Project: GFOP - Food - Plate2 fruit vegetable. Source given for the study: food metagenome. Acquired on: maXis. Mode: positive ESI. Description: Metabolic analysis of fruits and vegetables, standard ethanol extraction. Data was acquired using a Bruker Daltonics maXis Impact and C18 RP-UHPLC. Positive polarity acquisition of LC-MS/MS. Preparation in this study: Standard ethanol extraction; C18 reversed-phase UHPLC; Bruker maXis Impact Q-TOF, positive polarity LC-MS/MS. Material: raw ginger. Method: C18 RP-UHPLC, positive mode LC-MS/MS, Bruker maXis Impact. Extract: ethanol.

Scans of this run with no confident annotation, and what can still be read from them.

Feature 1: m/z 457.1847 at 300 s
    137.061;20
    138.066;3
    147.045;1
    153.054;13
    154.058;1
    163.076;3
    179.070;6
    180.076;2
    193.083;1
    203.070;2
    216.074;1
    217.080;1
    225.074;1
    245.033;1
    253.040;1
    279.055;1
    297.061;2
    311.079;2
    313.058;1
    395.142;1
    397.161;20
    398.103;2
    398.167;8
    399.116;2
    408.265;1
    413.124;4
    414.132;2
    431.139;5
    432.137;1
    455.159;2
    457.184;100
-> Ion formula C23H30NaO8+; adduct and structure open. This scan alone may not settle the call.

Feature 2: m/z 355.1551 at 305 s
    107.051;5
    109.102;5 (C8H13+)
    117.071;6 (C9H9+)
    123.044;34 (C7H7O2+)
    135.116;5 (C10H15+)
    137.060;91
    138.062;15
    145.067;9
    147.044;25 (C9H7O2+)
    153.054;32 (C8H9O3+)
    155.086;9 (C12H11+)
    167.067;6
    175.075;5
    179.071;100 (C10H11O3+)
    201.088;5
    215.110;7
    216.109;6
    219.103;5
    233.113;5
-> Ion C21H23O5+, likely [M+H]+ of C21H22O5; structure open. Confidence 0.72.

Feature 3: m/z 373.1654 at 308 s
    103.055;4 (C8H7+)
    117.034;3
    122.036;3
    123.044;100 (C7H7O2+)
    124.048;8
    131.049;17 (C9H7O+)
    137.060;63
    138.063;5
    145.029;15 (C9H5O2+)
    145.065;6 (C10H9O+)
    147.044;3
    149.060;46 (C9H9O2+)
    150.063;4
    153.055;4 (C8H9O3+)
    161.060;6 (C10H9O2+)
    162.066;2
    163.076;18 (C10H11O2+)
    177.055;23 (C10H9O3+)
    177.092;2
    178.059;3
    179.070;7 (C10H11O3+)
    185.096;3
    203.107;8 (C13H15O2+)
-> Ion C21H25O6+, likely [M+H]+ of C21H24O6; structure open. Confidence 0.82.

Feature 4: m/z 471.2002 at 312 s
    122.034;4
    137.060;95
    138.065;9
    163.073;3
    167.073;5
    179.070;6 (C10H11O3+)
    193.086;2
    231.101;2
    233.082;3
    257.117;4
    273.116;2
    317.139;3
    411.178;40 (C22H28NaO6+)
    412.181;11
    456.172;3
    471.199;100 (C24H32NaO8+ (precursor))
-> Ion C24H32NaO8+, likely [M+Na]+ of C24H32O8; structure open. Confidence 0.81.

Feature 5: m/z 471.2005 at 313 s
    122.037;3
    137.060;100
    138.063;9
    179.070;5 (C10H11O3+)
    181.145;4
    395.319;3
    411.180;7 (C22H28NaO6+)
    412.180;3
    413.332;4
    431.335;4
    471.200;28 (C24H32NaO8+ (precursor))
-> Ion C24H32NaO8+, likely [M+Na]+ of C24H32O8; structure open. Confidence 0.80.

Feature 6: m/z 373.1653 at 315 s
    122.035;5
    123.044;12 (C7H7O2+)
    137.060;100
    138.064;9
    145.029;7 (C9H5O2+)
    145.067;3
    147.044;9 (C9H7O2+)
    147.117;2
    149.059;6
    151.075;5 (C9H11O2+)
    152.073;9
    153.054;11 (C8H9O3+)
    154.059;2
    155.086;4
    162.029;3
    163.076;2
    167.072;15 (C9H11O3+)
    177.055;13 (C10H9O3+)
    177.091;6 (C11H13O2+)
    179.071;22 (C10H11O3+)
    180.073;3
    183.082;3
    193.088;4
    215.106;9
    217.198;2
-> Tentatively Tetrahydrocurcumin, COc1cc(CCC(=O)CC(=O)CCc2ccc(O)c(OC)c2)ccc1O or a related isomer (C21H24O6, [M+H]+). Class: Diarylheptanoids. Confidence 0.65.

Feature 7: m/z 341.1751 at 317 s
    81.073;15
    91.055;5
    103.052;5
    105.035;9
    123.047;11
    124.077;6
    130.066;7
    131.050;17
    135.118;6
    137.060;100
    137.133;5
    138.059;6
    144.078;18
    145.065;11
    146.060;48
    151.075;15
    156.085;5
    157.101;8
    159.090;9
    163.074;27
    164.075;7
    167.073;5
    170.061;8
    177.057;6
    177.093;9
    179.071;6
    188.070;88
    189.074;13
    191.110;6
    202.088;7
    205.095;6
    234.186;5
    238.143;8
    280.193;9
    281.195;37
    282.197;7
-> Tentative composition C21H25O4+. Some main peaks are unassigned, so the spectrum may be mixed.

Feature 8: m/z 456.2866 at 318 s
    95.062;14 (C5H7N2+)
    109.101;9 (C8H13+)
    119.087;9 (C9H11+)
    137.059;9
    149.133;12 (C11H17+)
    162.103;77 (C9H12N3+)
    163.149;9 (C12H19+)
    174.103;90 (C10H12N3+)
    175.106;11
    188.118;18 (C11H14N3+)
    189.163;12 (C14H21+)
    200.119;17 (C12H14N3+)
    206.092;53 (C10H12N3O2+)
    207.097;8
    214.134;12 (C13H16N3+)
    215.180;25 (C16H23+)
    226.135;10 (C14H16N3+)
    228.150;9 (C14H18N3+)
    233.190;14 (C16H25O+)
    238.134;33 (C15H16N3+)
    240.151;17 (C15H18N3+)
    252.149;17 (C13H20N2O3+•)
    364.276;22 (C24H34N3+)
    366.291;14 (C24H36N3+)
    376.276;93 (C25H34N3+)
    377.277;29
    392.270;100 (C25H34N3O+)
    393.275;29
    394.285;89 (C25H36N3O+)
    395.287;26
    408.265;9 (C25H34N3O2+)
    420.265;43 (C26H34N3O2+)
    421.268;15
    438.275;71 (C26H36N3O3+)
    439.279;25
    454.261;76
-> Tentative composition C26H38N3O4+. Confidence 0.65.
